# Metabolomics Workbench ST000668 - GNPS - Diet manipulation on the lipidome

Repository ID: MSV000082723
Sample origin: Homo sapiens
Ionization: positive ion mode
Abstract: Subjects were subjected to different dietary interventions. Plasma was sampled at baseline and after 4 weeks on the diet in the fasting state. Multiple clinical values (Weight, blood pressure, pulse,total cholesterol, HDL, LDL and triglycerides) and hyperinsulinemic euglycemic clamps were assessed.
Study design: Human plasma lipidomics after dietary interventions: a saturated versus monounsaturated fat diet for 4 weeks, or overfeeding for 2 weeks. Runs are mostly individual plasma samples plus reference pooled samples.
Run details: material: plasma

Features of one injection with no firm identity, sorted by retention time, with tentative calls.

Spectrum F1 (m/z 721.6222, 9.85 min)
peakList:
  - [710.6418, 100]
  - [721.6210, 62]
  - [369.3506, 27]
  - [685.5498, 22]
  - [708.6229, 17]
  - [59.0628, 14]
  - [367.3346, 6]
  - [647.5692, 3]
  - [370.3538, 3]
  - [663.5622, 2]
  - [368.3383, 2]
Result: Ion formula C47H81N2O3+; adduct and structure open. This ion alone may not settle the call. Some main peaks are unassigned, so the spectrum may be mixed.

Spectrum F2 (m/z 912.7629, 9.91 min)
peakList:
  - [868.7357, 100, "C55H98NO6+ loss of C2H4O"]
  - [912.7640, 34, "C57H102NO7+ precursor"]
  - [369.3510, 21, "C27H45+"]
  - [573.4851, 12, "C37H65O4+"]
  - [575.4998, 11, "C37H67O4+"]
  - [792.7042, 11]
  - [851.7083, 11, "C55H95O6+ loss of C2H7NO"]
  - [571.4696, 9, "C37H63O4+"]
  - [595.4702, 8, "C39H63O4+"]
  - [547.4727, 5, "C35H63O4+"]
  - [597.4821, 5]
  - [601.5156, 3]
  - [599.4999, 3]
  - [367.3366, 3]
Result: Ion formula probably C57H102NO7+. A better scan would help confirm this.

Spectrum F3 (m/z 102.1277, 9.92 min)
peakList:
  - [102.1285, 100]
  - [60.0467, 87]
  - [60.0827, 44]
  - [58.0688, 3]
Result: Ion formula probably C6H16N+. Some main peaks are unassigned, so the spectrum may be mixed.

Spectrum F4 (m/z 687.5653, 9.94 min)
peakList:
  - [687.5670, 100, "C45H76NaO3+ precursor"]
  - [369.3513, 35, "C27H45+"]
  - [682.6113, 15]
  - [367.3358, 7, "C27H43+"]
  - [319.2242, 6, "C18H32NaO3+"]
  - [385.3453, 2]
  - [161.1320, 1, "C12H17+"]
  - [665.5841, 1]
  - [147.1159, 1]
  - [287.2726, 1]
  - [175.1478, 1]
  - [243.2104, 1]
  - [259.2419, 1]
  - [233.2258, 1]
Result: Probably CE 18:2;O, C45H76O3, as [M+Na]+. This ion alone may not settle the call.

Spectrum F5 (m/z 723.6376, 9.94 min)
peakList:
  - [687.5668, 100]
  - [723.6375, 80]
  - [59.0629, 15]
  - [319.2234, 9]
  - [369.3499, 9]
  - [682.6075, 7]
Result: Ion formula probably C47H83N2O3+. This ion alone may not settle the call. Some main peaks are unassigned, so the spectrum may be mixed.

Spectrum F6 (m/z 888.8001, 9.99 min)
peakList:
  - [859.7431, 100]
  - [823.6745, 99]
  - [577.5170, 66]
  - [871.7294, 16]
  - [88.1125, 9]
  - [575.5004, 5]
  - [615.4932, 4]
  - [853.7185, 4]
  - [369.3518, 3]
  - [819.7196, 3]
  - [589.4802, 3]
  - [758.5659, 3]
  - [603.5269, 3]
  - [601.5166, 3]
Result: Ion formula C56H106NO6+; adduct and structure open. Some main peaks are unassigned, so the spectrum may be mixed.

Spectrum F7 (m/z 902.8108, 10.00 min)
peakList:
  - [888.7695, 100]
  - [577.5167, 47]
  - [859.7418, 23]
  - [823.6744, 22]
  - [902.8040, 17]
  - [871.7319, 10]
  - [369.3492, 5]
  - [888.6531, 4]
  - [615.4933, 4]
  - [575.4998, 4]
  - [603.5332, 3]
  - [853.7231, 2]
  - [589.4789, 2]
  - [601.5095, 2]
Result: Ion formula C57H108NO6+; adduct and structure open. A better scan would help confirm this. Some main peaks are unassigned, so the spectrum may be mixed.

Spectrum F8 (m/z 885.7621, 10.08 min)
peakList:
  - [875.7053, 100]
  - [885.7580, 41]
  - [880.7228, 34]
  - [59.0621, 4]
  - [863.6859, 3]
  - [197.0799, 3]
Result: Ion formula C55H101N2O6+; adduct and structure open. This ion alone may not settle the call. Some main peaks are unassigned, so the spectrum may be mixed.

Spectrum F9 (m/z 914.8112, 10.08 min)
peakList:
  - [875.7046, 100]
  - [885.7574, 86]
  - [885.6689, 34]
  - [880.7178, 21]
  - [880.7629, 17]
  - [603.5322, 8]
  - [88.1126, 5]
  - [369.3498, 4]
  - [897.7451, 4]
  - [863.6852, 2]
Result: Ion formula probably C58H108NO6+. Some main peaks are unassigned, so the spectrum may be mixed.

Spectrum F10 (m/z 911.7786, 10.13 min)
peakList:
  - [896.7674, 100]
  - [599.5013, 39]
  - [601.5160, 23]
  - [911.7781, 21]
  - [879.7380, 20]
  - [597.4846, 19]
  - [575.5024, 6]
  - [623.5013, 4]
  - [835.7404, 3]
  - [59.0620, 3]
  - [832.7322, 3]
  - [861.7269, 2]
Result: Ion formula probably C57H103N2O6+. This ion alone may not settle the call.

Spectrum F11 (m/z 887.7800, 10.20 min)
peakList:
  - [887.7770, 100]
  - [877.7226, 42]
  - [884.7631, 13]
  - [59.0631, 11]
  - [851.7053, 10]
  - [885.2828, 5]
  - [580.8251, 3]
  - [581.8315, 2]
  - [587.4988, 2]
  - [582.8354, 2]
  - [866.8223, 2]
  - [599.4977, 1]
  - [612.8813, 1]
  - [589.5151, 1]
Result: Ion formula probably C55H103N2O6+. This ion alone may not settle the call.

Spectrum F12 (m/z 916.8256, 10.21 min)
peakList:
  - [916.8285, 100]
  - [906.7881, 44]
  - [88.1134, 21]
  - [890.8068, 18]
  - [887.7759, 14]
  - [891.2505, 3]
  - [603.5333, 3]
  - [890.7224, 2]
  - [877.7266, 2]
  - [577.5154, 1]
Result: Ion formula probably C58H110NO6+. A better scan would help confirm this.

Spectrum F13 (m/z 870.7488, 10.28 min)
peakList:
  - [860.7665, 100]
  - [870.7485, 38, "C53H101NNaO6+ precursor"]
  - [561.4839, 29]
  - [563.5023, 27]
  - [575.5024, 21]
  - [601.5170, 16]
  - [589.5164, 12]
  - [587.5022, 12]
  - [573.4838, 5]
  - [843.7393, 5, "C52H100NaO6+ loss of HCN"]
  - [597.4886, 4]
  - [551.5005, 3]
  - [853.7274, 3]
  - [603.5293, 3]
Result: Ion formula C53H101NNaO6+; adduct and structure open. This ion alone may not settle the call.

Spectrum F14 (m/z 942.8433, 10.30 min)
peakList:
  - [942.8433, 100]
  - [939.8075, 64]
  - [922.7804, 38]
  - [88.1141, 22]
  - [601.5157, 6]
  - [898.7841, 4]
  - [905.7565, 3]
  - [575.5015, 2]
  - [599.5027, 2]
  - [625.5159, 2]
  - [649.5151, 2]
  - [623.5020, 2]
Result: Ion formula probably C60H112NO6+. Some main peaks are unassigned, so the spectrum may be mixed.

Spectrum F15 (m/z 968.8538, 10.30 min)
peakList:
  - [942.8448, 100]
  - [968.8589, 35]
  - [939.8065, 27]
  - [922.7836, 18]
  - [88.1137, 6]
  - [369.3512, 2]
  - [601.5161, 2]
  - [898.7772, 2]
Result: Ion formula probably C62H112NO6+. What was isolated is the M+2 isotope of that ion.

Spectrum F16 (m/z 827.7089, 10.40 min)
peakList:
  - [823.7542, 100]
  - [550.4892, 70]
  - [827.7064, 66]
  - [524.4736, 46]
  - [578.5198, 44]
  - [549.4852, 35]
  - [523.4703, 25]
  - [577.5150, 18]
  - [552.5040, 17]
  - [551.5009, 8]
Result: Ion formula probably C51H96NaO6+.

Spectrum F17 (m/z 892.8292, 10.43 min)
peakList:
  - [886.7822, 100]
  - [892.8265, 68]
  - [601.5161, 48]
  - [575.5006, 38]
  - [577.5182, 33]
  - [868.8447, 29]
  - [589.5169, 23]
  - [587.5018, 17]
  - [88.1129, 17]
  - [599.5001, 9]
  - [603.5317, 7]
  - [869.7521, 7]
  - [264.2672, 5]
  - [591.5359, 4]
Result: Ion formula probably C56H110NO6+. A better scan would help confirm this. Some main peaks are unassigned, so the spectrum may be mixed.

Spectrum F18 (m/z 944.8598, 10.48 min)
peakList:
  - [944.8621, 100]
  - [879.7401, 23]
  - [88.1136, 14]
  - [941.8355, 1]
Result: Ion formula C60H114NO6+; adduct and structure open. A better scan would help confirm this.

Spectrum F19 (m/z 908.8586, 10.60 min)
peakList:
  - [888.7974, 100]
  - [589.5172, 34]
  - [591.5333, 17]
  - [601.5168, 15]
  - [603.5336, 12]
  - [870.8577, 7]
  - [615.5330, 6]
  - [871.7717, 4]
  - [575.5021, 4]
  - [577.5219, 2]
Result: Ion formula probably C57H114NO6+. Some main peaks are unassigned, so the spectrum may be mixed.

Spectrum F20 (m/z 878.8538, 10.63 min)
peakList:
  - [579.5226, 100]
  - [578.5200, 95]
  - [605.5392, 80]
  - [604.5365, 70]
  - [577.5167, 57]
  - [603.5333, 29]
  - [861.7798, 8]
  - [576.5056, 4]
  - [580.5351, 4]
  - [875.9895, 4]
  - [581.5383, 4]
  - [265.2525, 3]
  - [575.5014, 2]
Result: Ion formula probably C56H112NO5+. Some main peaks are unassigned, so the spectrum may be mixed.

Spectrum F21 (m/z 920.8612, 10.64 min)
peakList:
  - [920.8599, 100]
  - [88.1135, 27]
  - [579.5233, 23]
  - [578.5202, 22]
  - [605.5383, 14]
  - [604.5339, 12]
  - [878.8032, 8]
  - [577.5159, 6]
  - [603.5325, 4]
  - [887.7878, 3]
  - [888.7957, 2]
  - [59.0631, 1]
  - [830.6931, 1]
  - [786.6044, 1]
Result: Ion formula probably C58H114NO6+. A better scan would help confirm this.

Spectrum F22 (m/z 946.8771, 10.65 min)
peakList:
  - [946.8777, 100, "C60H116NO6+ precursor"]
  - [920.8596, 20, "C58H114NO6+ loss of C2H2"]
  - [88.1137, 18]
  - [579.5245, 2]
  - [578.5188, 2]
  - [605.5421, 1]
  - [604.5367, 1]
  - [878.8076, 1]
  - [577.5182, 1]
  - [943.8400, 1]
Result: Ion formula probably C60H116NO6+. A better scan would help confirm this.

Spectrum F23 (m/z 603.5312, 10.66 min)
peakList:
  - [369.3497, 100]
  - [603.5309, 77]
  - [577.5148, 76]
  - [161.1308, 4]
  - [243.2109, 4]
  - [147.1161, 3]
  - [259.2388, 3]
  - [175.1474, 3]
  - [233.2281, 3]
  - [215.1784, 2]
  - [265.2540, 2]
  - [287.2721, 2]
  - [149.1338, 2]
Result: Ranked ion formulas (unconfirmed): C39H71O4+ (68% of fragment height). Top candidate: [M+H]+ of C39H70O4. If C39H71O4+: peaks explained: 577.5148 C37H69O4+, 369.3497 C27H45+. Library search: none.

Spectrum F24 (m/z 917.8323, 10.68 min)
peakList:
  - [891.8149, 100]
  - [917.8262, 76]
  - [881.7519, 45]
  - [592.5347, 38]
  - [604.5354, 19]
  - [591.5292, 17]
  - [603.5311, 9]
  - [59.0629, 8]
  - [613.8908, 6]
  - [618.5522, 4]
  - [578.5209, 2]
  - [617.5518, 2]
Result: Ion formula probably C58H110NO6+. What was isolated is the M+1 isotope of that ion.

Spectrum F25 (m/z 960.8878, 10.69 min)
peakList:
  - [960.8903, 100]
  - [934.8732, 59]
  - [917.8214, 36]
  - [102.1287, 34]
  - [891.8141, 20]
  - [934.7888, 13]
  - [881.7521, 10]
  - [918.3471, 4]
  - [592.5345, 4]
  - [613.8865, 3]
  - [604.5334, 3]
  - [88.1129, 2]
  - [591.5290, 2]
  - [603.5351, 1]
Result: Ion formula C61H118NO6+; adduct and structure open. A better scan would help confirm this.

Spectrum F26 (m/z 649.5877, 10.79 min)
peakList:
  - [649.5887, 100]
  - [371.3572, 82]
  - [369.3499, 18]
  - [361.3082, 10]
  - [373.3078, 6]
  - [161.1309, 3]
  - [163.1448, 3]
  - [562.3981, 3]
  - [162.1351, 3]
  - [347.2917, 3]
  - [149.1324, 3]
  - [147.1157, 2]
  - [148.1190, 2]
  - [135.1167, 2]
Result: Ion formula C45H77O2+; adduct and structure open. A better scan would help confirm this.

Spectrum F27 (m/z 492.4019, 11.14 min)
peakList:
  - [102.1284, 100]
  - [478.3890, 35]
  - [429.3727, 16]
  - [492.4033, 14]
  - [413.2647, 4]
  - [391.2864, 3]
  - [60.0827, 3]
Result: Ranked ion formulas (unconfirmed): C30H54NO4+ (77% of fragment height). Top candidate: [M+H]+ of C30H53NO4. If C30H54NO4+: main product ions: 478.3890 C29H52NO4+, 429.3727 C29H49O2+, 102.1284 C6H16N+. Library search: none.

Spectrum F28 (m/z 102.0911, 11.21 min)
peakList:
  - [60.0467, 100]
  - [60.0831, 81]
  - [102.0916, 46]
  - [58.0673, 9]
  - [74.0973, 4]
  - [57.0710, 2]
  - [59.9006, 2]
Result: Ion formula probably C5H12NO+.

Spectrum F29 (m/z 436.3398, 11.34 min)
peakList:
  - [149.0228, 100, "C8H5O3+"]
  - [413.2656, 57]
  - [391.2852, 27, "C24H39O4+ loss of C2H7N"]
  - [167.0340, 17, "C8H7O4+"]
  - [279.1573, 11, "C16H23O4+"]
  - [209.0789, 8]
  - [191.0719, 7]
  - [419.3067, 3]
  - [261.1482, 2]
  - [301.1380, 2]
Result: Ion C26H46NO4+, likely [M+NH4]+ of C26H42O4; structure open. A better scan would help confirm this.
